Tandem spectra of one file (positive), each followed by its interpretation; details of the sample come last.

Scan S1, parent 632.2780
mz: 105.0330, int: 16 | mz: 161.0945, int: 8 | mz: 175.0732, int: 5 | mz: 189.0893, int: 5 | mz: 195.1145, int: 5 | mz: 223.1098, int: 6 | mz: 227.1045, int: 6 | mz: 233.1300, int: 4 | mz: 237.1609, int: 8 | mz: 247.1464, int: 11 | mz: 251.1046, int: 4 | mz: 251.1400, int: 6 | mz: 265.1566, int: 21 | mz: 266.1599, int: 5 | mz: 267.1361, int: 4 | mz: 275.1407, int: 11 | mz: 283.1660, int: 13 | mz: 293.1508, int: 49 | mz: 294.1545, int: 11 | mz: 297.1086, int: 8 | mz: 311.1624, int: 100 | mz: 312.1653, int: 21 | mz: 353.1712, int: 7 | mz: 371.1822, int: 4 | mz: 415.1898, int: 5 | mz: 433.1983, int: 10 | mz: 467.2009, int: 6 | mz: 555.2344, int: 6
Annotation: Likely formula C36H38O9 ([M+NH4]+, ion C36H42NO9+). Likely class: Prenol lipids. A better scan would help confirm this. Estimated probability 0.91. Eluted at 6.5 min.
Fragment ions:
  555.2344 C34H35O7+
  433.1983 C27H29O5+
  415.1898 C27H27O4+
  371.1822 C22H27O5+
  353.1712 C22H25O4+
  311.1624 C20H23O3+
  297.1086 C18H17O4+
  293.1508 C20H21O2+
  283.1660 C19H23O2+
  275.1407 C20H19O+
  267.1361 C18H19O2+
  265.1566 C19H21O+
  251.1400 C18H19O+
  251.1046 C17H15O2+
  247.1464 C19H19+
  237.1609 C18H21+
  233.1300 C18H17+
  227.1045 C15H15O2+
  223.1098 C16H15O+
  195.1145 C15H15+
  189.0893 C12H13O2+
  175.0732 C11H11O2+
  161.0945 C11H13O+
  105.0330 C7H5O+

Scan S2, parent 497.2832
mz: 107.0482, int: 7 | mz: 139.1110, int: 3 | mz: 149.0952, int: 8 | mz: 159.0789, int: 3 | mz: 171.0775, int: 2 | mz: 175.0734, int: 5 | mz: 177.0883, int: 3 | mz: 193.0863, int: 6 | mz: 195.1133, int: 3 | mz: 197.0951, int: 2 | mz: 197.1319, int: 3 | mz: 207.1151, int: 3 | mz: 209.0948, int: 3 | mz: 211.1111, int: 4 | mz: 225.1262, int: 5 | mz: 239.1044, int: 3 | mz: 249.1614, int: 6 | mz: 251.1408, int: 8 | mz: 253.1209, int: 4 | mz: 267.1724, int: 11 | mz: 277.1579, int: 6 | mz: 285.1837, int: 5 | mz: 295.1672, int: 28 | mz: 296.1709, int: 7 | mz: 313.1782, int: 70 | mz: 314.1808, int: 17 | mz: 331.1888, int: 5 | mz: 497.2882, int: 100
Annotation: Ranked ion formulas (unconfirmed): C30H42O4P+ (100% of fragment height). Under C30H42O4P+: fragments: 149.0952 C10H13O+, 107.0482 C7H7O+. Eluted at 6.7 min.

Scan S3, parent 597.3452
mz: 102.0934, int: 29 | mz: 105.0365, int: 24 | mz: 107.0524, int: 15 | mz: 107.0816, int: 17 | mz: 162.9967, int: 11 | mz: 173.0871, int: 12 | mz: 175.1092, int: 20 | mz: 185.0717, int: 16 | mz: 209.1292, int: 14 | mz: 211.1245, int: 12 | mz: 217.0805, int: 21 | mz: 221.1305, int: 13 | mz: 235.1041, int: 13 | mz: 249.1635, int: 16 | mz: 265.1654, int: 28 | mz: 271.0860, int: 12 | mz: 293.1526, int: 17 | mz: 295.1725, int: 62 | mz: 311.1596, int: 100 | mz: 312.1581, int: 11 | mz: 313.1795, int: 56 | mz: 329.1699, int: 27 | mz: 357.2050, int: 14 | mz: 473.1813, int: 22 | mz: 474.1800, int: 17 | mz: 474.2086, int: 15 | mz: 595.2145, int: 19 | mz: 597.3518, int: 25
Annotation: No confident match or formula. Eluted at 6.7 min.

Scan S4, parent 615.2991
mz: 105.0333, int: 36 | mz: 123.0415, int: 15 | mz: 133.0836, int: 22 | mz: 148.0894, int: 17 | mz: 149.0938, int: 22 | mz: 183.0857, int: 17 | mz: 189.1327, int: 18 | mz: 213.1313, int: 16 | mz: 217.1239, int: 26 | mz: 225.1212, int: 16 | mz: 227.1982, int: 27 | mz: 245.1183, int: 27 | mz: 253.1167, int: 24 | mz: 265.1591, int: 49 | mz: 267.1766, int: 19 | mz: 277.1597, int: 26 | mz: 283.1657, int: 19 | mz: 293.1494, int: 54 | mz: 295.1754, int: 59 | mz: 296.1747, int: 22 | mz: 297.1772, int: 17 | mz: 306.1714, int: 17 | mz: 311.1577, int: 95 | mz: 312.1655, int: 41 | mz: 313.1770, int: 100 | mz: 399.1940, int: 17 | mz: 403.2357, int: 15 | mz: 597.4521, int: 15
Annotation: Best ion formula, uncertain: C36H43N2O7+. This ion alone may not settle the call. Estimated probability 0.51. Eluted at 6.8 min.
Fragment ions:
  403.2357 C26H31N2O2+
  311.1577 C15H23N2O5+
  306.1714 C17H24NO4+
  295.1754 C13H27O7+
  293.1494 C15H21N2O4+
  277.1597 C20H21O+
  265.1591 C19H21O+
  253.1167 C12H17N2O4+
  245.1183 C15H17O3+
  227.1982 C14H27O2+
  225.1212 C11H17N2O3+
  217.1239 C14H17O2+
  183.0857 C6H15O6+
  123.0415 C2H7N2O4+
  105.0333 C7H5O+

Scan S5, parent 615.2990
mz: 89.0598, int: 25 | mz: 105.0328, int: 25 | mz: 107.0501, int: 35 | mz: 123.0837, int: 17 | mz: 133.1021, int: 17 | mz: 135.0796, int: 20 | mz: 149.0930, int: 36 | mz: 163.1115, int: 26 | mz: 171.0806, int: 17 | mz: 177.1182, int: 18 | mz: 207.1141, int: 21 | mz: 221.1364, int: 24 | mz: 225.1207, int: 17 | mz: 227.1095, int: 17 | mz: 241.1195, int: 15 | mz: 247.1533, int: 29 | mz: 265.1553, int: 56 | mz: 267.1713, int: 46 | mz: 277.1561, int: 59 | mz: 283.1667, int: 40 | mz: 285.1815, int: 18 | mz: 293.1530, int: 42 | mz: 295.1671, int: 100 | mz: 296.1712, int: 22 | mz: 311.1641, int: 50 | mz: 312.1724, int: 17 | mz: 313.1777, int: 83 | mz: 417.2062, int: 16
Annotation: Best ion formula, uncertain: C36H43N2O7+. This ion alone may not settle the call. Estimated probability 0.59. Eluted at 6.9 min.
Fragment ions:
  417.2062 C27H29O4+
  312.1724 C23H22N+
  311.1641 C20H23O3+
  293.1530 C20H21O2+
  247.1533 C12H23O5+
  227.1095 C8H19O7+
  171.0806 C12H11O+
  163.1115 C11H15O+
  149.0930 C5H13N2O3+
  135.0796 C9H11O+
  133.1021 C10H13+
  107.0501 C7H7O+
  105.0328 C7H5O+

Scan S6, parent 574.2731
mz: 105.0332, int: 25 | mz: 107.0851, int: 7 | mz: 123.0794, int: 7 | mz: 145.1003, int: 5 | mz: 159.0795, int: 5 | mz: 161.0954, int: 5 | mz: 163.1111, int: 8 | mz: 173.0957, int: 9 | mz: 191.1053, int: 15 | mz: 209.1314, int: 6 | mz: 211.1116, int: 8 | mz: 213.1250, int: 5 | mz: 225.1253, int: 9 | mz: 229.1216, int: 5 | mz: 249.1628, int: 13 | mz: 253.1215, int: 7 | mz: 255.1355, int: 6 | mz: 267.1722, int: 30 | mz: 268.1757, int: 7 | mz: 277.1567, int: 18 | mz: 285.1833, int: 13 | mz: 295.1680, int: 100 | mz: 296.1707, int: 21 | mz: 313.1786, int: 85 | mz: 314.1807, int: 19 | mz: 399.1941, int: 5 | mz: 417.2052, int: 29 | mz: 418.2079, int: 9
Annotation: Tentatively Ingenol 3,20-dibenzoate, CC1=CC23C(=O)C(C=C(COC(=O)c4ccccc4)C(O)C2(O)C1OC(=O)c1ccccc1)C1C(CC3C)C1(C)C or a related isomer (C34H36O7, [M+NH4]+). Estimated probability 0.50. Eluted at 6.9 min.
Fragment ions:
  417.2052 C27H29O4+
  399.1941 C27H27O3+
  313.1786 C20H25O3+
  295.1680 C20H23O2+
  285.1833 C19H25O2+
  277.1567 C20H21O+
  267.1722 C19H23O+
  255.1355 C17H19O2+
  253.1215 C17H17O2+
  249.1628 C19H21+
  229.1216 C15H17O2+
  225.1253 C16H17O+
  213.1250 C15H17O+
  211.1116 C15H15O+
  209.1314 C16H17+
  191.1053 C12H15O2+
  173.0957 C12H13O+
  163.1111 C11H15O+
  161.0954 C11H13O+
  159.0795 C11H11O+
  145.1003 C11H13+
  123.0794 C8H11O+
  107.0851 C8H11+
  105.0332 C7H5O+

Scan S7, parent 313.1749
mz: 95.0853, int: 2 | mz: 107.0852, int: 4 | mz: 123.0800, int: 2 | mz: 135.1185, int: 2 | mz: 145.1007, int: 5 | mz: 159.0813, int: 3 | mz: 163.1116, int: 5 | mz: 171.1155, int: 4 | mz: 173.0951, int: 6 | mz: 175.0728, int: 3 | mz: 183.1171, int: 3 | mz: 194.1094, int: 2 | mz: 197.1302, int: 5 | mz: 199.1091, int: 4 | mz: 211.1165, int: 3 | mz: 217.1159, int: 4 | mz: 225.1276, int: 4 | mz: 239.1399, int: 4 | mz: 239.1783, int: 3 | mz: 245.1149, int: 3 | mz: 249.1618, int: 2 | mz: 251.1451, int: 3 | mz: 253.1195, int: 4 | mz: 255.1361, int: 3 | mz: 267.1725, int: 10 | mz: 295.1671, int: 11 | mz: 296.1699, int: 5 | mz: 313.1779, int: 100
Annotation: Ranked ion formulas (unconfirmed): C15H25N2O5+ (83% of fragment height). Top candidate: [M+H]+ of C15H24N2O5. Under C15H25N2O5+: peaks explained: 295.1671 C15H23N2O4+, 267.1725 C14H23N2O3+, 255.1361 C12H19N2O4+, 253.1195 C12H17N2O4+, 249.1618 C14H21N2O2+, 239.1399 C12H19N2O3+, 217.1159 C9H17N2O4+, 197.1302 C10H17N2O2+, 183.1171 C14H15+, 175.0728 C6H11N2O4+, 173.0951 C12H13O+, 171.1155 C13H15+, 163.1116 C11H15O+, 159.0813 C11H11O+, 145.1007 C11H13+, 123.0800 C8H11O+, 107.0852 C8H11+, 95.0853 C7H11+. Eluted at 6.9 min.

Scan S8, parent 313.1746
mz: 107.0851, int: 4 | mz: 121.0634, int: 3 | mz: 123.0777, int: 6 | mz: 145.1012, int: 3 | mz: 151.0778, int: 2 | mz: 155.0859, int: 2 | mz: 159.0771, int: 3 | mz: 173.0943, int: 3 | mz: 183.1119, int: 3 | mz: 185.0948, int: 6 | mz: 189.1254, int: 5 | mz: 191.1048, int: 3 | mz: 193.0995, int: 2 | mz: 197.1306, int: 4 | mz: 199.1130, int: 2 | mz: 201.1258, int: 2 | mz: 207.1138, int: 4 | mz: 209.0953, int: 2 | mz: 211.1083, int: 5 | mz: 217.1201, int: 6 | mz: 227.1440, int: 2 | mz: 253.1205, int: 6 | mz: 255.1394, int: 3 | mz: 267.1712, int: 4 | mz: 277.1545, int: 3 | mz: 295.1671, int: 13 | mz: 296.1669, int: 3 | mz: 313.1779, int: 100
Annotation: Ranked ion formulas (unconfirmed): C15H25N2O5+ (87% of fragment height). Top candidate: [M+H]+ of C15H24N2O5. Under C15H25N2O5+: fragments: 295.1671 C15H23N2O4+, 277.1545 C15H21N2O3+, 267.1712 C14H23N2O3+, 253.1205 C12H17N2O4+, 211.1083 C10H15N2O3+, 207.1138 C11H15N2O2+, 201.1258 C14H17O+, 199.1130 C14H15O+, 191.1048 C12H15O2+, 189.1254 C13H17O+, 185.0948 C13H13O+, 183.1119 C9H15N2O2+, 173.0943 C12H13O+, 159.0771 C6H11N2O3+, 155.0859 C12H11+, 145.1012 C11H13+, 123.0777 C3H11N2O3+, 121.0634 C8H9O+, 107.0851 C8H11+. Losses from the precursor: 2 H2O to 277.1545, CH2O2 to 267.1712. Eluted at 6.9 min.

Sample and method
Source: Euphorbia lathyris
Instrument: Maxis II q-TOF
Preparation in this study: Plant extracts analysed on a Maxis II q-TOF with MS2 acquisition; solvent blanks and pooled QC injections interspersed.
Material: stem
Project: Various plant parts
